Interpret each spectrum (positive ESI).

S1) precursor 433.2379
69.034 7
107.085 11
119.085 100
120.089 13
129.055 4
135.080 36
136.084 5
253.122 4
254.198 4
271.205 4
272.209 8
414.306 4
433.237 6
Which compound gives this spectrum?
Small ions: 135.080 C9H11O+, 119.085 C9H11+, 107.085 C8H11+, 69.034 C4H5O+. No formula scored well. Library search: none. Observed at 5.9 min.

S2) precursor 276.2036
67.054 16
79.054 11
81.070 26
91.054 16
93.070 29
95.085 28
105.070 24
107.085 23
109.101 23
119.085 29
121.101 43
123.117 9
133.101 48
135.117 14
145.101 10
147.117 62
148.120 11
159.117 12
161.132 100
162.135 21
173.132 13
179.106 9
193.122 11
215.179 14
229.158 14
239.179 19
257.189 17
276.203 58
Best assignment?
The ion is C18H27O2+. Likely class: Fatty Acyls. The selected precursor is its M+1 isotope peak. Observed at 5.7 min.

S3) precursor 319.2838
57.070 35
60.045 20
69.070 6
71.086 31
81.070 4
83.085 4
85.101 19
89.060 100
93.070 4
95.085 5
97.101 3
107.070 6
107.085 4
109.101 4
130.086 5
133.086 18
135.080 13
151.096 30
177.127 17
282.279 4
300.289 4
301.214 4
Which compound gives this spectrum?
Ion C18H39O4+, likely [M+H]+ of C18H38O4; structure open. Likely class: Organooxygen compounds. Observed at 6.5 min.
Peak assignments: 57.070 C4H9+ | 69.070 C5H9+ | 71.086 C5H11+ | 81.070 C6H9+ | 85.101 C6H13+ | 95.085 C7H11+ | 107.070 C4H11O3+ | 107.085 C8H11+ | 109.101 C8H13+ | 151.096 C6H15O4+
Chance of each structure for C18H38O4 [M+H]+: Triethylene Glycol Monododecyl Ether, CCCCCCCCCCCCOCCOCCOCCO (30%) | not listed (70%)

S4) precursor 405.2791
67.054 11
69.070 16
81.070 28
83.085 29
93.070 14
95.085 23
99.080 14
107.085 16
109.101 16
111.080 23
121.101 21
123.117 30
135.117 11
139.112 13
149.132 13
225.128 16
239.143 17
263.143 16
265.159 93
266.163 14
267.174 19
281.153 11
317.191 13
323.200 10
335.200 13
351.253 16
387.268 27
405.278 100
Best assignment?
Mass differences fit H2O to 387.268. Candidate ion formulas, none certain: C28H37O2+ (score 0.84, explains 92%). Under C28H37O2+: fragment formulas: 387.268 C28H35O+, 335.200 C23H27O2+, 323.200 C22H27O2+, 281.153 C19H21O2+, 267.174 C19H23O+, 265.159 C19H21O+, 263.143 C19H19O+, 239.143 C17H19O+, 225.128 C16H17O+, 149.132 C11H17+, 139.112 C9H15O+, 135.117 C10H15+, 111.080 C7H11O+, 109.101 C8H13+, 107.085 C8H11+, 99.080 C6H11O+, 95.085 C7H11+, 93.070 C7H9+, 83.085 C6H11+, 81.070 C6H9+, 69.070 C5H9+, 67.054 C5H7+. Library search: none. Observed at 5.4 min.

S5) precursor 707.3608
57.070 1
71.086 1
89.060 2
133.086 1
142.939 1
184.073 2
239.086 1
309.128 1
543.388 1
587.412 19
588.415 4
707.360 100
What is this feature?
Small ions: 133.086 C6H13O3+, 89.060 C4H9O2+. No formula scored well. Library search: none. Observed at 6.7 min.

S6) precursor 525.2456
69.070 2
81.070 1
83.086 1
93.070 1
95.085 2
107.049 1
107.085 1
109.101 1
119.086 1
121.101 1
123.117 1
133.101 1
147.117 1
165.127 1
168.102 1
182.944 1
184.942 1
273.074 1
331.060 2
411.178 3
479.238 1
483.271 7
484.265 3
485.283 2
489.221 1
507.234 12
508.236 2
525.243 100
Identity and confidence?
Ion C28H38NaO8+, likely [M+Na]+ of C28H38O8; structure open. Observed at 5.4 min.
Peak assignments: 69.070 C5H9+ | 81.070 C6H9+ | 83.086 C6H11+ | 93.070 C7H9+ | 95.085 C7H11+ | 107.049 C7H7O+ | 107.085 C8H11+ | 109.101 C8H13+ | 119.086 C9H11+ | 133.101 C10H13+ | 147.117 C11H15+ | 165.127 C11H17O+ | 411.178 C22H28NaO6+ | 507.234 C28H36NaO7+ loss of H2O | 525.243 precursor

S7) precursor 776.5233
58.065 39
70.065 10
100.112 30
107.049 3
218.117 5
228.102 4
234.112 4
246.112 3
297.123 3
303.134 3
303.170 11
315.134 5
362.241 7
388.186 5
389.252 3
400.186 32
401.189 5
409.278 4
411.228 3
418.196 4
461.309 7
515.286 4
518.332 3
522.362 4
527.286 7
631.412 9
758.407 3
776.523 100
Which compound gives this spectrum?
Small ions: 107.049 C7H7O+, 100.112 C6H14N+, 70.065 C4H8N+, 58.065 C3H8N+. Often a marker: 70.065 (proline immonium); isomers are possible. No formula scored well. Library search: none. Observed at 6.4 min.

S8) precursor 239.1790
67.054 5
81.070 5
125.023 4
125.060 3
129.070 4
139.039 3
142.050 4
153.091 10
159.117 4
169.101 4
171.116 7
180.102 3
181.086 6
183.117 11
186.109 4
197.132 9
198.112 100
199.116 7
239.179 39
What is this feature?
Tentative composition C18H23+. The call may need more than this one scan. Some main peaks are unassigned, so the spectrum may be mixed. Observed at 5.7 min.

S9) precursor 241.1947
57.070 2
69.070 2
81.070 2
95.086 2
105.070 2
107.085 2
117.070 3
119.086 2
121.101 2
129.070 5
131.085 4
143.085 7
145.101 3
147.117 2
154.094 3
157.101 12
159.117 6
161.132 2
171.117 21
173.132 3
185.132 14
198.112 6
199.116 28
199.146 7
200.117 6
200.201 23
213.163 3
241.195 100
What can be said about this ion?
The ion is C18H25+. Observed at 6.1 min.
Peak assignments: 57.070 C4H9+ | 69.070 C5H9+ | 81.070 C6H9+ | 95.086 C7H11+ | 105.070 C8H9+ | 107.085 C8H11+ | 117.070 C9H9+ | 119.086 C9H11+ | 129.070 C10H9+ | 131.085 C10H11+ | 143.085 C11H11+ loss of C7H14 | 145.101 C11H13+ loss of C7H12 | 147.117 C11H15+ loss of C7H10 | 157.101 C12H13+ loss of C6H12 | 159.117 C12H15+ loss of C6H10 | 161.132 C12H17+ loss of C6H8 | 171.117 C13H15+ loss of C5H10 | 173.132 C13H17+ loss of C5H8 | 185.132 C14H17+ loss of C4H8 | 213.163 C16H21+ loss of C2H4 | 241.195 precursor
Chance of each structure for C18H24 [M+H]+: octadeca-1,3,5,7,9,11,13-heptaene, C=CC=CC=CC=CC=CC=CC=CCCCC (7%) | not listed (93%)

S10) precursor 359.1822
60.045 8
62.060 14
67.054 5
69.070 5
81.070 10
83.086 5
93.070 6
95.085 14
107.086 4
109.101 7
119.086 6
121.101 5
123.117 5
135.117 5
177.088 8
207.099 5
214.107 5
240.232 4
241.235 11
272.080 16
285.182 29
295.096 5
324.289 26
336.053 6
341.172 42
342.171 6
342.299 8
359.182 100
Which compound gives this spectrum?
Tentative composition C19H28NaO5+. Observed at 5.5 min.
Peak assignments: 67.054 C5H7+ | 69.070 C5H9+ | 81.070 C6H9+ | 83.086 C6H11+ | 93.070 C7H9+ | 95.085 C7H11+ | 107.086 C8H11+ | 109.101 C8H13+ | 119.086 C9H11+ | 135.117 C10H15+ | 177.088 C9H14NaO2+ | 207.099 C10H16NaO3+ | 285.182 C17H26NaO2+ loss of C2H2O3 | 341.172 C19H26NaO4+ loss of H2O | 359.182 precursor

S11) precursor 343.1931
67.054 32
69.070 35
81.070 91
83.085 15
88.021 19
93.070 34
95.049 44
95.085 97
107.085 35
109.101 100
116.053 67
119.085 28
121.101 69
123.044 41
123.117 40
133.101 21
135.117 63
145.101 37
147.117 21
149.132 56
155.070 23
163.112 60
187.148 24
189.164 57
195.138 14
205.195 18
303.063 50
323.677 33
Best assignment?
Small ions: 163.112 C11H15O+, 155.070 C8H11O3+, 149.132 C11H17+, 147.117 C11H15+, 145.101 C11H13+, 135.117 C10H15+, 133.101 C10H13+, 123.044 C7H7O2+, 119.085 C9H11+, 109.101 C8H13+, 107.085 C8H11+, 95.085 C7H11+, 95.049 C6H7O+, 93.070 C7H9+, 83.085 C6H11+, 81.070 C6H9+, 69.070 C5H9+, 67.054 C5H7+. No formula scored well. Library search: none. Observed at 5.8 min.

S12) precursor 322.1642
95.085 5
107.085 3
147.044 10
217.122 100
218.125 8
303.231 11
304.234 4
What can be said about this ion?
Tentative composition C17H24NO5+. Observed at 5.5 min.
Peak assignments: 95.085 C7H11+ | 147.044 C9H7O2+ | 217.122 C14H17O2+

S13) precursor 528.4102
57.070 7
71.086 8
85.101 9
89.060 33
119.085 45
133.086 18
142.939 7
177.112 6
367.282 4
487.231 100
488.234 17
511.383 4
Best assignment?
The ion is C26H58NO9+. Some main peaks are unassigned, so the spectrum may be mixed. Observed at 6.5 min.

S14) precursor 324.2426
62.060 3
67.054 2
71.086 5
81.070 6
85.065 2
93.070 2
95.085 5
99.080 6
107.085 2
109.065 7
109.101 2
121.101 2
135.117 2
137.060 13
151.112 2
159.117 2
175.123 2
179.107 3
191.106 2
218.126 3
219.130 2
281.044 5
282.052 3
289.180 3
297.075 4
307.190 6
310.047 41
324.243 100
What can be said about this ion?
Tentative composition C21H30N3+. This scan alone may not settle the call. Observed at 5.6 min.

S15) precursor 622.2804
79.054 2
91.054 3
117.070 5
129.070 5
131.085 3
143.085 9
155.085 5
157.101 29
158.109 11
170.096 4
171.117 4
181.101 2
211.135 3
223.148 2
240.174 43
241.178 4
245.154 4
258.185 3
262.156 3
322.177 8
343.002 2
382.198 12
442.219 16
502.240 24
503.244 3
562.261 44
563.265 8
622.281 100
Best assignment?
Small ions: 171.117 C13H15+, 170.096 C12H12N+, 157.101 C12H13+, 155.085 C12H11+, 143.085 C11H11+, 131.085 C10H11+, 129.070 C10H9+, 117.070 C9H9+, 91.054 C7H7+, 79.054 C6H7+. No formula scored well. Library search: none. Observed at 5.8 min.

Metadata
Source: Alternaria
Instrument: Q Exactive
Preparation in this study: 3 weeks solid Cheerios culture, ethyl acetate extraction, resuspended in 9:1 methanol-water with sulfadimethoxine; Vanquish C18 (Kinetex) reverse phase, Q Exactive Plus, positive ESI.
Extract: ethyl acetate
Time: 3 weeks
Material: fungal culture extract
Method: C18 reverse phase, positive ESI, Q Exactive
Study: Chemical and Genetic Fungal Diversity
Keywords: LCMS, ALTERNARIA
